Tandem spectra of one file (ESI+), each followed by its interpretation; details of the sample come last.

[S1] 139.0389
++++ over 50% at m/z 111.0440 [C6H7O2+],139.0390 [C7H7O3+ (precursor)].
+++ 20 to 50% at m/z 116.9658,97.0647.
++ 5 to 20% at m/z 93.0699,95.0492 [C6H7O+],65.0389 [C5H5+],115.9701,113.9636,93.0336 [C6H5O+],121.0285 [C7H5O2+],83.0493 [C5H7O+],121.0648,79.0543,56.9652,72.9375,67.0545 [C5H7+],111.0802,121.1017,55.0546 [C4H7+],95.0855,131.9745.
Identity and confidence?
C7H7O3+; most likely C7H6O3 as [M+H]+. No structure assigned. It comes off at 80 s.
Candidates for C7H6O3 [M+H]+, with the chance of each: 0.38 3,4-Dihydroxybenzaldehyde, O=Cc1ccc(O)c(O)c1 | 0.11 2,5-Dihydroxybenzaldehyde, O=Cc1cc(O)ccc1O | 0.10 2,3-Dihydroxybenzaldehyde, O=Cc1cccc(O)c1O | 0.04 3,5-Dihydroxybenzaldehyde, O=Cc1cc(O)cc(O)c1 | 0.37 something else

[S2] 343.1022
++++ over 50% at m/z 181.0495 [C9H9O4+].
++ 5 to 20% at m/z 325.0917 [C15H17O8+],81.0337 [C5H5O+],155.0697 [C8H11O3+],140.0473,109.0283 [C6H5O2+].
+ up to 5% at m/z 163.0750 [C10H11O2+],199.0610 [C9H11O5+].
What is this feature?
[M+H-H2O]+ of C15H20O10; a weak lead is COc1cc(C(=O)OCC2OC(O)C(O)C(O)C2O)cc(OC)c1O or something close to it. Likely class: Tannins. It comes off at 88 s.
Candidates for C15H20O10 [M+H-H2O]+, with the chance of each: 0.35 COc1cc(C(=O)OCC2OC(O)C(O)C(O)C2O)cc(OC)c1O | 0.05 Benzoic acid + 1O, 2MeO, O-Hex, COc1cc(C(=O)OC2OC(CO)C(O)C(O)C2O)cc(OC)c1O | 0.60 something else

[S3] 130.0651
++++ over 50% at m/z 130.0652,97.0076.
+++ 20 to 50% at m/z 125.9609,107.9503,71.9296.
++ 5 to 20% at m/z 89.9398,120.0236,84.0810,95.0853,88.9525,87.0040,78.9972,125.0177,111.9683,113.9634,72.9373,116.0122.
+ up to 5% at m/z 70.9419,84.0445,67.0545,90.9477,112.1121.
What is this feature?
Ion formula probably C9H8N+. Much of the strong signal is not assigned to this ion. It comes off at 67 s.

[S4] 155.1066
++++ over 50% at m/z 99.0440 [C5H7O2+],113.9636.
+++ 20 to 50% at m/z 72.9373,131.9741,155.1066 [C9H15O2+ (precursor)],71.0493 [C4H7O+],97.0647 [C6H9O+].
++ 5 to 20% at m/z 140.0468,90.9477,95.0854 [C7H11+],137.0961 [C9H13O+],95.0490 [C6H7O+],109.1015 [C8H13+],93.0699 [C7H9+],109.0646 [C7H9O+],67.0546 [C5H7+],123.0438,111.0802 [C7H11O+],127.0387.
+ up to 5% at m/z 81.0699 [C6H9+],108.9581,85.0647 [C5H9O+].
What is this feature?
C9H15O2+; most likely C9H14O2 as [M+H]+. No structure assigned. It comes off at 84 s.

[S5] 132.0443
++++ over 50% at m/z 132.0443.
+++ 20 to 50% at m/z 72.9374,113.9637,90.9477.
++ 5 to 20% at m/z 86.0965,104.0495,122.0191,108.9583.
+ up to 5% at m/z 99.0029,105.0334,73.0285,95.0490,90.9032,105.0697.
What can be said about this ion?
Ion formula probably C8H6NO+. Possibly formed in the source. It comes off at 62 s.

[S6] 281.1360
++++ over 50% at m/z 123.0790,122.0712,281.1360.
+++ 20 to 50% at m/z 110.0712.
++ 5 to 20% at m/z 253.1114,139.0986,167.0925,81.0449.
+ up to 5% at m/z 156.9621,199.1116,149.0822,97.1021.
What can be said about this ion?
Candidate ion formulas, none certain: C11H17N6O3+ 0.14. Low-mass fragments fit 167.0925 C7H11N4O+, 122.0712 C6H8N3+, 110.0712 C5H8N3+, 81.0449 C4H5N2+. Often a marker: 110.0712 (histidine immonium); isomers are possible. It comes off at 68 s.

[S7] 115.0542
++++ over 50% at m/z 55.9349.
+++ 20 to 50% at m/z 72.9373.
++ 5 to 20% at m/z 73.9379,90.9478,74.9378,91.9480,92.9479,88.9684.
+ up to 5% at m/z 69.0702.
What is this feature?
Likely inorganic or metal-containing ion. It comes off at 81 s.

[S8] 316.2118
++++ over 50% at m/z 316.2115 [C16H30NO5+ (precursor)],216.1230 [C10H18NO4+].
+++ 20 to 50% at m/z 159.0652 [C7H11O4+],176.0918 [C7H14NO4+].
++ 5 to 20% at m/z 85.0648 [C5H9O+],102.0912 [C5H12NO+],84.0807 [C5H10N+],99.0440 [C5H7O2+],115.0388 [C5H7O3+].
+ up to 5% at m/z 144.0654 [C6H10NO3+].
What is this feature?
[M+H]+ of C16H29NO5; best candidate, uncertain: COC(=O)CCC(=O)OCCN1C(C)(C)CC(O)CC1(C)C. It comes off at 68 s.
Candidates for C16H29NO5 [M+H]+, with the chance of each: 0.66 COC(=O)CCC(=O)OCCN1C(C)(C)CC(O)CC1(C)C | 0.06 C=C(CC(=O)OC)OOCCN1C(C)(C)CC(O)CC1(C)C | 0.03 COC(=O)CCC(=O)OCCN1C(C)(C)CCC(O)C1(C)C | 0.25 something else

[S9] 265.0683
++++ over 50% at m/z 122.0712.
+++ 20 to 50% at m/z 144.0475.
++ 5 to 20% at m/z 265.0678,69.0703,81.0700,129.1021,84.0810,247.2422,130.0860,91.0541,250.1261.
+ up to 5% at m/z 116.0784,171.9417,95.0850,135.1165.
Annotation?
Ion formula probably C11H14NaO6+. Another ion of the same compound would help confirm this. It comes off at 62 s.

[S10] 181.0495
++++ over 50% at m/z 181.0495 [C9H9O4+ (precursor)].
+++ 20 to 50% at m/z 163.1115,171.0648,121.0647.
++ 5 to 20% at m/z 93.0698 [C7H9+],135.0804,163.0751,125.0598 [C7H9O2+],95.0494 [C6H7O+],65.0389 [C5H5+],91.0544 [C7H7+],99.0440 [C5H7O2+],166.0625,97.0649 [C6H9O+],123.0441 [C7H7O2+],85.0285 [C4H5O2+],107.0853,83.0491 [C5H7O+],110.0362 [C6H6O2+•],67.0546 [C5H7+],149.0599,139.0755.
Best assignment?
Ion formula C9H9O4+; adduct and structure open. It comes off at 84 s.

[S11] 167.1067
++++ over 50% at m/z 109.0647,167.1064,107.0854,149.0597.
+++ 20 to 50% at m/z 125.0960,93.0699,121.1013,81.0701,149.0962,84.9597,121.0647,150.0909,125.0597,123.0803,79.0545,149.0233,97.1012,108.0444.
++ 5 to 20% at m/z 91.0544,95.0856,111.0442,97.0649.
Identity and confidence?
Mass differences fit H2O to 149.0962, C2H2O to 125.0960, C2H6O to 121.0647, C2H4O2 to 107.0854. Low-mass fragments fit 149.0962 C10H13O+, 125.0960 C8H13O+, 125.0597 C7H9O2+, 123.0803 C8H11O+, 121.0647 C8H9O+, 111.0442 C6H7O2+, 109.0647 C7H9O+, 108.0444 C6H6NO+, 107.0854 C8H11+, 97.1012 C7H13+, 97.0649 C6H9O+, 95.0856 C7H11+, 93.0699 C7H9+, 91.0544 C7H7+, 81.0701 C6H9+, 79.0545 C6H7+. Often a marker: 91.0544 (benzyl or tropylium); isomers are possible. It comes off at 64 s.

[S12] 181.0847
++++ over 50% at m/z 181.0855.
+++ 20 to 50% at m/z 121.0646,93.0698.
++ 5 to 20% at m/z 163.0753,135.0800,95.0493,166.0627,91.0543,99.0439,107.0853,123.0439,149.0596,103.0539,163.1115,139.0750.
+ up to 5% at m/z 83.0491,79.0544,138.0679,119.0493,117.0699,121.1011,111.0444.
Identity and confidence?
Mass differences fit C2H2O to 139.0750, CH2O2 to 135.0800, C2H4O2 to 121.0646, C2H2O3 to 107.0853. Low-mass fragments fit 135.0800 C9H11O+, 123.0439 C7H7O2+, 121.0646 C8H9O+, 117.0699 C9H9+, 111.0444 C6H7O2+, 107.0853 C8H11+, 103.0539 C8H7+, 99.0439 C5H7O2+, 95.0493 C6H7O+, 93.0698 C7H9+, 91.0543 C7H7+, 83.0491 C5H7O+, 79.0544 C6H7+. Often a marker: 91.0543 (benzyl or tropylium); isomers are possible. It comes off at 79 s.

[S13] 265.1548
++++ over 50% at m/z 120.0807 [C8H10N+].
+++ 20 to 50% at m/z 122.0713.
++ 5 to 20% at m/z 144.0478,81.0700 [C6H9+].
+ up to 5% at m/z 219.1504,97.1012 [C7H13+],202.1217 [C13H16NO+],67.0546 [C5H7+],95.0857 [C7H11+],69.0702 [C5H9+].
Best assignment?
[M+H]+ of C14H20N2O3; probably Phenylalanylvaline, CC(C)C(NC(=O)C(N)Cc1ccccc1)C(=O)O or a near isomer. Likely class: Carboxylic acids and derivatives. It comes off at 83 s.
Candidates for C14H20N2O3 [M+H]+, with the chance of each: 0.85 Phenylalanylvaline, CC(C)C(NC(=O)C(N)Cc1ccccc1)C(=O)O | 0.15 something else

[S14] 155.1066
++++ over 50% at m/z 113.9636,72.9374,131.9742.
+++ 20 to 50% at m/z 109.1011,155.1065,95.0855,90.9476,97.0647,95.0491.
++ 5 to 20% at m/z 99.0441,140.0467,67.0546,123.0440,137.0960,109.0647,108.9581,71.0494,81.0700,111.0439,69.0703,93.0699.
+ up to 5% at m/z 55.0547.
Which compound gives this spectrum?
C9H15O2+; most likely C9H14O2 as [M+H]+. No structure assigned. Much of the strong signal is not assigned to this ion. It comes off at 62 s.

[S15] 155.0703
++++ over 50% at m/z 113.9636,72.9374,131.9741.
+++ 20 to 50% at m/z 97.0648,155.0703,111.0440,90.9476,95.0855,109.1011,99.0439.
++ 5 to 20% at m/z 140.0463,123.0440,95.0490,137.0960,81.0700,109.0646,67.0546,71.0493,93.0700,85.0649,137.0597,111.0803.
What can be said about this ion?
C8H11O3+; most likely C8H10O3 as [M+H]+. No structure assigned. It comes off at 67 s.

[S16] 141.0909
++++ over 50% at m/z 113.9635,81.0700 [C6H9+],95.0855 [C7H11+],97.0648 [C6H9O+].
+++ 20 to 50% at m/z 85.0286 [C4H5O2+],72.9374,131.9742,95.0491 [C6H7O+],123.0804 [C8H11O+],90.9478,141.0905 [C8H13O2+ (precursor)].
++ 5 to 20% at m/z 67.0545 [C5H7+],117.9661,56.9427,116.9660,79.0546 [C6H7+],57.0338 [C3H5O+],55.0182 [C3H3O+],125.0597 [C7H9O2+],109.0282,75.0998,126.0544.
Identity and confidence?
C8H13O2+; most likely C8H12O2 as [M+H]+. No structure assigned. It comes off at 82 s.

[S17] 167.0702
++++ over 50% at m/z 167.0702 [C9H11O3+ (precursor)].
++ 5 to 20% at m/z 109.0648 [C7H9O+],107.0855,125.0961,123.0439 [C7H7O2+],149.0961,121.1013,81.0699 [C6H9+].
+ up to 5% at m/z 122.0681,124.0517 [C7H8O2+•],84.9598,97.1012,152.0470 [C8H8O3+•],79.0543 [C6H7+],78.0466 [C6H6+•],93.0698 [C7H9+],131.0854,97.0647 [C6H9O+],123.0800 [C8H11O+],107.0491 [C7H7O+],91.0542 [C7H7+],121.0282 [C7H5O2+].
Best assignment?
C9H11O3+; most likely C9H10O3 as [M+H]+. No structure assigned. It comes off at 80 s.

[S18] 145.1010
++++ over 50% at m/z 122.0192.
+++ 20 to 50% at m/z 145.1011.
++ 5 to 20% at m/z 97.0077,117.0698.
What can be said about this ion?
Ion formula probably C11H13+. This scan alone may not settle the call. Much of the strong signal is not assigned to this ion. It comes off at 81 s.

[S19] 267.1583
++++ over 50% at m/z 157.1009 [C12H13+],185.1318 [C14H17+],267.1565 [C15H23O4+ (precursor)],197.0112,145.1010 [C11H13+].
+++ 20 to 50% at m/z 231.1382 [C15H19O2+],143.0855 [C11H11+],122.0711,155.0858 [C12H11+],250.1811,203.1433 [C14H19O+],178.9998,161.0968 [C11H13O+],185.8100.
++ 5 to 20% at m/z 227.2154,51.0380.
Identity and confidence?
Ion formula probably C15H23O4+. Another ion of the same compound would help confirm this. It comes off at 87 s.

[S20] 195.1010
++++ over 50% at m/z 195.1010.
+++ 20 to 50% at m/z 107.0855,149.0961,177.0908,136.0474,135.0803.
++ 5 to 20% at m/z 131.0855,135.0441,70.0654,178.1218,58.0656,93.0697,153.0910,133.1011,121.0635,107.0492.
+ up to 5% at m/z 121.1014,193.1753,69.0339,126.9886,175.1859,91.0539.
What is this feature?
Mass differences fit H2O to 177.0908, CH2O2 to 149.0961, C2H4O2 to 135.0803, CH2O2 + H2O to 131.0855. Low-mass fragments fit 153.0910 C9H13O2+, 149.0961 C10H13O+, 135.0803 C9H11O+, 133.1011 C10H13+, 131.0855 C10H11+, 107.0855 C8H11+, 107.0492 C7H7O+, 93.0697 C7H9+, 91.0539 C7H7+, 70.0654 C4H8N+, 69.0339 C4H5O+, 58.0656 C3H8N+. Often a marker: 70.0654 (proline immonium); isomers are possible. It comes off at 65 s.

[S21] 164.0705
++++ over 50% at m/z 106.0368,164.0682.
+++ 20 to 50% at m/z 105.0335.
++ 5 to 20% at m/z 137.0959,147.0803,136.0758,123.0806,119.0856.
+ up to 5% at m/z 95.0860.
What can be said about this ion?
Low-mass fragments fit 136.0758 C8H10NO+. It comes off at 85 s.

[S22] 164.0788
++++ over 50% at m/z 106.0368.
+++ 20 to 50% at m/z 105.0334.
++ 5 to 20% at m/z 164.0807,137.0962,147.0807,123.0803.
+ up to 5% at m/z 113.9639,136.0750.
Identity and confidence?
Ion formula C10H11O2+; adduct and structure open. What was isolated is the M+1 isotope of that ion. It comes off at 83 s.

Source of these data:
Source given for the study: environmental samples
MS platform: Q Exactive
Study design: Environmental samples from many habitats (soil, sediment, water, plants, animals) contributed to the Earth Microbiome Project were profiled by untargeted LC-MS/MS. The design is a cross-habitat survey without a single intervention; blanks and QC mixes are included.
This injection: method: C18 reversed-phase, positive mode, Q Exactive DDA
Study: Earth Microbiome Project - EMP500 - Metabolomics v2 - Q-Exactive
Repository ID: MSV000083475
